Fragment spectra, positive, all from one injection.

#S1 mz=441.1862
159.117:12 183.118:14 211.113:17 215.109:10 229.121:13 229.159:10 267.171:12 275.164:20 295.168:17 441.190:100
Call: Tentative composition C23H30NaO7+. tR 9.0 min.
Peaks: 441.190: precursor; 295.168: C18H24NaO2+; 275.164: C17H23O3+; 267.171: C17H24NaO+; 229.159: C16H21O+; 229.121: C13H18NaO2+; 211.113: C15H15O+; 183.118: C14H15+; 159.117: C12H15+
Candidates for C23H30O7 [M+Na]+, with the chance of each: C=C(C)C(=O)OCC12CCC(C)=CC1OC1C(O)C(OC(=O)C(=C)C)C2(C)C12CO2 7%; COC(=O)C1CC(OC(C)=O)CC2C1(C)CCC1C(=O)OC(c3ccoc3)CC12C 4%; something else 89%

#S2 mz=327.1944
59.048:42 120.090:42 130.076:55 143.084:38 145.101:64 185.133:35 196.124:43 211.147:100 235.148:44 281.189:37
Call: Tentative composition C21H27O3+. tR 9.2 min.

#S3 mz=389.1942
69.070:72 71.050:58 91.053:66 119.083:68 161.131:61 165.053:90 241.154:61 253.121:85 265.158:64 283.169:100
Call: Small ions: 71.050 C4H7O+, 69.070 C5H9+. No formula scored well. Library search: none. tR 9.3 min.

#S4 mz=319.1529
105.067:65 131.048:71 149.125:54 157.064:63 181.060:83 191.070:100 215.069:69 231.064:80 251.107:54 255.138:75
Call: The ion is C18H23O5+. tR 5.0 min.

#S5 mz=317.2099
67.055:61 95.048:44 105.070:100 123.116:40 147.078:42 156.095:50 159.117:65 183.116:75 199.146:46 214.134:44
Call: The ion is C20H29O3+. tR 4.7 min.

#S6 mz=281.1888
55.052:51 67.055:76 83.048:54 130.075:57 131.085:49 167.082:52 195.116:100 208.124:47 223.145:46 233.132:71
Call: Tentative composition C20H25O+. tR 9.2 min.

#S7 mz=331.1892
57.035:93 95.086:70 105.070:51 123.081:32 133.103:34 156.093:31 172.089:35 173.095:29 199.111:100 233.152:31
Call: Likely formula C20H26O4 ([M+H]+, ion C20H27O4+). tR 4.0 min.
Peaks: 199.111: C14H15O+; 172.089: C12H12O+•; 156.093: C12H12+•; 123.081: C8H11O+; 105.070: C8H9+; 95.086: C7H11+

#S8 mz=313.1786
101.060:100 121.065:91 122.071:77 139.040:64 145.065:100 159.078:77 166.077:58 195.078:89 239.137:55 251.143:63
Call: The ion is C20H25O3+. tR 4.9 min.

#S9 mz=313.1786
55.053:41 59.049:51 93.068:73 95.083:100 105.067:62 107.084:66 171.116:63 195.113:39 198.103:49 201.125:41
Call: Tentative composition C20H25O3+. Much of the strong signal is not assigned to this ion. tR 4.4 min.

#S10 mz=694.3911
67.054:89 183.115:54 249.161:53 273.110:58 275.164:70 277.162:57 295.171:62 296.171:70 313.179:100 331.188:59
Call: Small ions: 67.054 C5H7+. No formula scored well. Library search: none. tR 9.7 min.

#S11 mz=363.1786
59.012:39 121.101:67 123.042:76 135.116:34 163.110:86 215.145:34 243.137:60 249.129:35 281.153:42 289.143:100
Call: The ion is C20H27O6+. tR 4.7 min.

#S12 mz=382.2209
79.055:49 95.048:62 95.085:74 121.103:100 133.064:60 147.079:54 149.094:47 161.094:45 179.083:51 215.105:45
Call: The ion is C20H32NO6+. tR 4.0 min.

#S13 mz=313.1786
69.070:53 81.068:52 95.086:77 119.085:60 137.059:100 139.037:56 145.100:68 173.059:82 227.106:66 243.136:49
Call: The ion is C20H25O3+. tR 8.6 min.

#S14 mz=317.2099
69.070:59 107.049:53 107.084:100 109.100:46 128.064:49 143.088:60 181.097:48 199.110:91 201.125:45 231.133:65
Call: Likely formula C20H28O3 ([M+H]+, ion C20H29O3+). Much of the strong signal is not assigned to this ion. tR 2.6 min.

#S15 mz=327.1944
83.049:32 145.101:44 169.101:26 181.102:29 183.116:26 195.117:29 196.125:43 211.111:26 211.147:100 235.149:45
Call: The ion is C21H27O3+. tR 7.7 min.
Peaks: 235.149: C18H19+; 211.111: C15H15O+; 196.125: C15H16+•; 195.117: C15H15+; 183.116: C14H15+; 181.102: C14H13+; 169.101: C13H13+; 145.101: C11H13+; 83.049: C5H7O+

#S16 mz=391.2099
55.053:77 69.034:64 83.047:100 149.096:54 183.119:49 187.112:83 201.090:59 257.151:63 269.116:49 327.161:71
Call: Tentative composition C22H31O6+. A better scan would help confirm this. Much of the strong signal is not assigned to this ion. tR 8.3 min.

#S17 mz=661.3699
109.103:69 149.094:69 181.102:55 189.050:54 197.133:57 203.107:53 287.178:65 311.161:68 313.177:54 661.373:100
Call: No formula scored well. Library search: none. tR 10.0 min.

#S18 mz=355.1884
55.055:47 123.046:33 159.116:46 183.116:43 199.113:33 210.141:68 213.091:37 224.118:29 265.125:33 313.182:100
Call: Tentative composition C22H27O4+. tR 8.9 min.

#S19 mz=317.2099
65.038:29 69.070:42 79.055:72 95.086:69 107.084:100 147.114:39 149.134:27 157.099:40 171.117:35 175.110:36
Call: Likely formula C20H28O3 ([M+H]+, ion C20H29O3+). tR 9.3 min.

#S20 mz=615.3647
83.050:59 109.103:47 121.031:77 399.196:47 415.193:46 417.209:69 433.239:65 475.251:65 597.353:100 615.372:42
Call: Small ions: 83.050 C5H7O+. No formula scored well. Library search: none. tR 9.7 min.

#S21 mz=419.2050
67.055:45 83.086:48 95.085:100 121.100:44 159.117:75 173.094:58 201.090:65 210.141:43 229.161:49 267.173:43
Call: Tentative composition C23H31O7+. tR 9.1 min.
Peaks: 210.141: C16H18+•; 201.090: C13H13O2+; 159.117: C12H15+; 95.085: C7H11+; 83.086: C6H11+; 67.055: C5H7+

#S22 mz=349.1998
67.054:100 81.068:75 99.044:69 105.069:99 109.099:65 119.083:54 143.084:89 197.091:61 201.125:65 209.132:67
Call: Likely formula C20H28O5 ([M+H]+, ion C20H29O5+). Much of the strong signal is not assigned to this ion. tR 8.4 min.

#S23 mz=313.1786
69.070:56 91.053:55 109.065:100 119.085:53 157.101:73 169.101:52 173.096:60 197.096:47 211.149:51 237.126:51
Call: Likely formula C20H24O3 ([M+H]+, ion C20H25O3+). tR 7.2 min.
Peaks: 211.149: C16H19+; 197.096: C14H13O+; 173.096: C12H13O+; 169.101: C13H13+; 157.101: C12H13+; 119.085: C9H11+; 109.065: C7H9O+; 69.070: C5H9+
Candidates for C20H24O3 [M+H]+, with the chance of each: Jatrophone, CC1=CC2=CC(C)CC23OC(=C(C)C3=O)CC(C)(C)C=CC1=O 4%; C=C(C)C1CCC(=C)C2C3=C(CC(C)C3=O)C(=O)OC(C)=CC12 4%; C=C(C)C1CCC(=C)C2C3=C(CC(C)C3=O)C(=O)C3(C)OC3C12 4%; something else 88%

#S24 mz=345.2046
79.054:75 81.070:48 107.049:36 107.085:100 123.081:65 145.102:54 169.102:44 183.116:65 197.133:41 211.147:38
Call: Likely formula C21H28O4 ([M+H]+, ion C21H29O4+). tR 8.9 min.
Peaks: 197.133: C15H17+; 183.116: C14H15+; 169.102: C13H13+; 145.102: C11H13+; 123.081: C8H11O+; 107.085: C8H11+; 107.049: C7H7O+; 81.070: C6H9+; 79.054: C6H7+

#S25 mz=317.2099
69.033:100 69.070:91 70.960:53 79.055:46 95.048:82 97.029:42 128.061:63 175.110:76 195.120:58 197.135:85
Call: The ion is C20H29O3+. tR 0.3 min.

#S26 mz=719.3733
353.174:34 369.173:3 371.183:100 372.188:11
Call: Tentative composition C40H56NaO10+. Likely class: Prenol lipids. tR 8.1 min.
Peaks: 371.183: C20H28NaO5+; 353.174: C22H25O4+

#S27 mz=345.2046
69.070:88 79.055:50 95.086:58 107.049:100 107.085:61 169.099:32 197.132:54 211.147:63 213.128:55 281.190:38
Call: Likely formula C21H28O4 ([M+H]+, ion C21H29O4+). tR 9.2 min.
Peaks: 281.190: C20H25O+; 213.128: C15H17O+; 197.132: C15H17+; 107.085: C8H11+; 107.049: C7H7O+; 95.086: C7H11+; 79.055: C6H7+; 69.070: C5H9+

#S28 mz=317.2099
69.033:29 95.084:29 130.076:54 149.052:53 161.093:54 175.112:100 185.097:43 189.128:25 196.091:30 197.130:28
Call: Likely formula C20H28O3 ([M+H]+, ion C20H29O3+). Much of the strong signal is not assigned to this ion. tR 3.2 min.

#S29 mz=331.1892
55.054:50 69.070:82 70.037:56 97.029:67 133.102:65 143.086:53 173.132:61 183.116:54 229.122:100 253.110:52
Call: The ion is C20H27O4+. tR 1.1 min.

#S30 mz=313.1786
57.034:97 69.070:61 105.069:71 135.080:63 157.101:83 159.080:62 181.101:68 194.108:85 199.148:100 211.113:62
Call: Likely formula C20H24O3 ([M+H]+, ion C20H25O3+). tR 5.4 min.
Peaks: 199.148: C15H19+; 194.108: C15H14+•; 181.101: C14H13+; 159.080: C11H11O+; 157.101: C12H13+; 135.080: C9H11O+; 69.070: C5H9+; 57.034: C3H5O+
Candidates for C20H24O3 [M+H]+, with the chance of each: trenbolone acetate, CC(=O)OC1CCC2C3CCC4=CC(=O)CCC4=C3C=CC12C 29%; C=C(C)C1CCC(=C)C2C3=C(CC(C)C3=O)C(=O)OC(C)=CC12 4%; something else 67%

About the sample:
Organism: Sandwithia guyanensis
Acquired on: 6520 Quadrupole Time-of-Flight LC/MS
Preparation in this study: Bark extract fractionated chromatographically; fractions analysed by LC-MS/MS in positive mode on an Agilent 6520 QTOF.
Fraction: F14
Material: bark
Dataset: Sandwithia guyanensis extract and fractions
